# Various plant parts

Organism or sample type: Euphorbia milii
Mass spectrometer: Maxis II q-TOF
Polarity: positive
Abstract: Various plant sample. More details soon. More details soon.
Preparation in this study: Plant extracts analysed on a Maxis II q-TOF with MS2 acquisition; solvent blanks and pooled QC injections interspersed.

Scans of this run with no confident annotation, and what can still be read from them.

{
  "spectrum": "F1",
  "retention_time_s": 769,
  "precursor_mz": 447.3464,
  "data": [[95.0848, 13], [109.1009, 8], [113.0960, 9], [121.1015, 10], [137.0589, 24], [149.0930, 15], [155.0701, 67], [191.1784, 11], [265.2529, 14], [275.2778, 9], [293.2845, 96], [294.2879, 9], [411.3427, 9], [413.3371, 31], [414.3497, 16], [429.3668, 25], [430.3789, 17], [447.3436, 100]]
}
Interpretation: Best ion formula, uncertain: C26H48NaO4+. This ion alone may not settle the call. (p = 0.76)

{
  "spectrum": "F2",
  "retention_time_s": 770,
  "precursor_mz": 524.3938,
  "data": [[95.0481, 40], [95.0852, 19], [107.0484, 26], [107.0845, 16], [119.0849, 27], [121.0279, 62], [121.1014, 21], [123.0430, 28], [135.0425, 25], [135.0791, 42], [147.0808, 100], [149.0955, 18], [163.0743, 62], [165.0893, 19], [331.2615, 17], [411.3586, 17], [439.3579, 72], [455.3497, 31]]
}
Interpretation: Not annotated.

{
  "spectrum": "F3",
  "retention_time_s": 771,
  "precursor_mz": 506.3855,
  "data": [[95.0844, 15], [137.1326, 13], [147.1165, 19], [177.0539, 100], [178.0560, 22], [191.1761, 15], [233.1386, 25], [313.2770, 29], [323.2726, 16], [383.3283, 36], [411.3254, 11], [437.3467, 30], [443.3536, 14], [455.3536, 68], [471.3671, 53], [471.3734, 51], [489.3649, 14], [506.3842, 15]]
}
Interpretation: Best ion formula, uncertain: C30H52NO5+. (p = 0.57)

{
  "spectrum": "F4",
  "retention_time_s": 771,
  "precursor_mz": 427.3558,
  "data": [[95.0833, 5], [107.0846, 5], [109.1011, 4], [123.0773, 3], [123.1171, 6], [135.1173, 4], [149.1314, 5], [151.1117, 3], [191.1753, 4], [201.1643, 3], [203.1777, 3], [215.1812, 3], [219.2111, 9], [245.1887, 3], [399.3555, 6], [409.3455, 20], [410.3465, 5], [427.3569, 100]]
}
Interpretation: Neutral losses: H2O to 409.3455. Assigned ions: 409.3455 C29H45O+, 219.2111 C16H27+, 135.1173 C10H15+, 123.1171 C9H15+, 109.1011 C8H13+, 107.0846 C8H11+. Best ion formula, uncertain: C29H47O2+. (p = 0.82).
Possible structures for C29H46O2 [M+H]+ (probability): 0.09 CC(C)=CCCC(C)C1CCC2C3=C(CCC21C)C1(C)CCC(O)C(C)(C=O)C1CC3; 0.07 CC1(C)CCC2(O)CCC3(C)C(=CCC4C5(C)CCC(=O)C(C)(C)C5CCC43C)C2C1; 0.84 not listed

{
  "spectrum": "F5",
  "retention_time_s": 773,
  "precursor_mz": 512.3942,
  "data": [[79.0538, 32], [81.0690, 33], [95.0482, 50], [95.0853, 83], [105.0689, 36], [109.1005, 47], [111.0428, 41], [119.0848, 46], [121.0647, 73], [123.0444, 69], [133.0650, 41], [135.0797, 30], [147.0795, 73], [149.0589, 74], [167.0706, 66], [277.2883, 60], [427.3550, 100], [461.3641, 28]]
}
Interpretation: No confident match or formula.

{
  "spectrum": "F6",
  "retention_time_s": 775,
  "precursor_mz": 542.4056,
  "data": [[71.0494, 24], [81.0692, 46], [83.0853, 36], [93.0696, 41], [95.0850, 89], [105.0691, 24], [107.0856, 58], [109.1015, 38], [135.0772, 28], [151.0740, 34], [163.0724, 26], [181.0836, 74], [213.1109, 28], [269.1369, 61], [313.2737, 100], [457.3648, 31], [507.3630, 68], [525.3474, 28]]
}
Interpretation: Fragments with one fitting formula: 109.1015 C8H13+, 83.0853 C6H11+. Formula candidates: C30H56NO7+, score 0.59.

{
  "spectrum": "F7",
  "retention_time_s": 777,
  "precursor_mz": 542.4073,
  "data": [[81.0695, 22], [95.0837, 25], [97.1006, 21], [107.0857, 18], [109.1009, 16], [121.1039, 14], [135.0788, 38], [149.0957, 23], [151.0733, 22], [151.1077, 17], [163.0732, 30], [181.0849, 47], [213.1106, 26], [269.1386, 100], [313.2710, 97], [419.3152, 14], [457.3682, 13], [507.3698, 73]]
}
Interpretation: Neutral losses: H2O + NH3 to 507.3698. Fragments with one fitting formula: 97.1006 C7H13+.

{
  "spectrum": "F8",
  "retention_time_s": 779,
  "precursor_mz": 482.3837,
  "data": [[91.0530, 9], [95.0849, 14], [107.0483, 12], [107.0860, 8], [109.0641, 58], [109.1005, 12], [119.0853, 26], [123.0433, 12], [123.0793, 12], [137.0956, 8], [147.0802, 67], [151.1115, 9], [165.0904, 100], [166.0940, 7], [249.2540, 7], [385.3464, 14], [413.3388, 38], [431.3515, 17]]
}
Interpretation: Likely formula C28H48O5 ([M+NH4]+, ion C28H52NO5+). (p = 0.80)

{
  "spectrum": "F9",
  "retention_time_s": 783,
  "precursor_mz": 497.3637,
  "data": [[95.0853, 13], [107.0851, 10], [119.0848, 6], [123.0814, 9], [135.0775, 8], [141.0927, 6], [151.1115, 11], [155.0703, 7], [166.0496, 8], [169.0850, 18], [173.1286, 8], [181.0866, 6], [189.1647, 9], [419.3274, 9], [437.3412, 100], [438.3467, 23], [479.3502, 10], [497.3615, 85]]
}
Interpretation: Neutral losses: H2O to 479.3502, C2H4O2 to 437.3412. Fragment formulas: 479.3502 C32H47O3+, 437.3412 C30H45O2+, 169.0850 C9H13O3+, 151.1115 C10H15O+, 107.0851 C8H11+, 95.0853 C7H11+. Best ion formula, uncertain: C32H49O4+. (p = 0.54)

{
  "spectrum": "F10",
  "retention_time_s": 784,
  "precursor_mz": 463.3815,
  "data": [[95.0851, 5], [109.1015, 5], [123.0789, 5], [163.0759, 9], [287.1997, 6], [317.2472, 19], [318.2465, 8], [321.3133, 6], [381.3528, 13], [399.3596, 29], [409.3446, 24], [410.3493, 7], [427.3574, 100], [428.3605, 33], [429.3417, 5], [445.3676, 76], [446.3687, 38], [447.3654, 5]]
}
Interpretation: Neutral losses: H2O to 445.3676, 2 H2O to 427.3574. Likely formula C29H50O4 ([M+H]+, ion C29H51O4+). (p = 0.71)

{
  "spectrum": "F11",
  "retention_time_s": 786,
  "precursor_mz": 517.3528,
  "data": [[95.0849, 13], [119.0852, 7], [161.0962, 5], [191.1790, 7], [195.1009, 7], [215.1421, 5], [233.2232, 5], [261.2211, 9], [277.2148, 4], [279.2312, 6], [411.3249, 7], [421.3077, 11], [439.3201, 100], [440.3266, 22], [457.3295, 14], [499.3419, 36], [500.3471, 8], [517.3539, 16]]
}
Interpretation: Neutral losses: H2O to 499.3419, C2H4O2 to 457.3295. Fragment formulas: 499.3419 C31H47O5+, 457.3295 C29H45O4+, 439.3201 C29H43O3+, 421.3077 C29H41O2+, 261.2211 C18H29O+, 95.0849 C7H11+. Likely formula C31H48O6 ([M+H]+, ion C31H49O6+). (p = 0.83).
Possible structures for C31H48O6 [M+H]+ (probability): 0.12 CC=C(CCC(C)C1CCC(C2=CC(O)C3CC(OC(C)=O)CCC3(C)C2=O)C1(C)CC(=O)O)C(C)C (in silico); 0.88 not listed

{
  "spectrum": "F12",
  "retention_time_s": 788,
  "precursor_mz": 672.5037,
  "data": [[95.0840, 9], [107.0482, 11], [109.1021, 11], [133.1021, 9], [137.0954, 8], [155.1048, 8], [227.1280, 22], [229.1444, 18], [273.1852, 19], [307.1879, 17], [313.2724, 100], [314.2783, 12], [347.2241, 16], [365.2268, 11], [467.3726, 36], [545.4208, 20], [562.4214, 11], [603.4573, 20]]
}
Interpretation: Fragments with one fitting formula: 109.1021 C8H13+. Formula candidates: C37H70NO9+, score 0.23.

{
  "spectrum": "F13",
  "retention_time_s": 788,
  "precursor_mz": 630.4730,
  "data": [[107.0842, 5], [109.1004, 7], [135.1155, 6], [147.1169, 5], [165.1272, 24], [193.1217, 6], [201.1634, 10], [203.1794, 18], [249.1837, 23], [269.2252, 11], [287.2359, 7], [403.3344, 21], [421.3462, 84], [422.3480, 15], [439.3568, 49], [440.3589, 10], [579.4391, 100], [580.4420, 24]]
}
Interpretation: Fragments: 439.3568 C30H47O2+, 421.3462 C30H45O+, 269.2252 C20H29+, 249.1837 C16H25O2+, 203.1794 C15H23+, 165.1272 C11H17O+. Likely formula C38H60O6 ([M+NH4]+, ion C38H64NO6+). (p = 0.98)

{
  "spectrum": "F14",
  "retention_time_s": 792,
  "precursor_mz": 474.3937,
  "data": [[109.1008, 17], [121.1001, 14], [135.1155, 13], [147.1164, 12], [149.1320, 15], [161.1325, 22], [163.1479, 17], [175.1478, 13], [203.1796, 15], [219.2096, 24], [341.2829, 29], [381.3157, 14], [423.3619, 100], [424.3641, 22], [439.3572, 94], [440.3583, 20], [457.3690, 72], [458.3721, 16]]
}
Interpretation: Neutral losses: NH3 to 457.3690, H2O + NH3 to 439.3572. Peaks explained: 457.3690 C30H49O3+, 439.3572 C30H47O2+, 341.2829 C24H37O+, 219.2096 C16H27+, 163.1479 C12H19+, 109.1008 C8H13+. Likely formula C30H48O3 ([M+NH4]+, ion C30H52NO3+). (p = 0.96)

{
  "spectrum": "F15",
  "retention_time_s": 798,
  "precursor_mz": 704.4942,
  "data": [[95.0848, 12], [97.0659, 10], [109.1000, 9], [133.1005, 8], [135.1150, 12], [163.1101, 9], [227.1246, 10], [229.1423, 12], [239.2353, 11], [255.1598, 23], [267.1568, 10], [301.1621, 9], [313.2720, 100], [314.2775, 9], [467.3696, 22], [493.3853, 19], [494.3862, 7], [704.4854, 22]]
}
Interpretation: Best ion formula, uncertain: C37H70NO11+. A better scan would help confirm this. (p = 0.69)
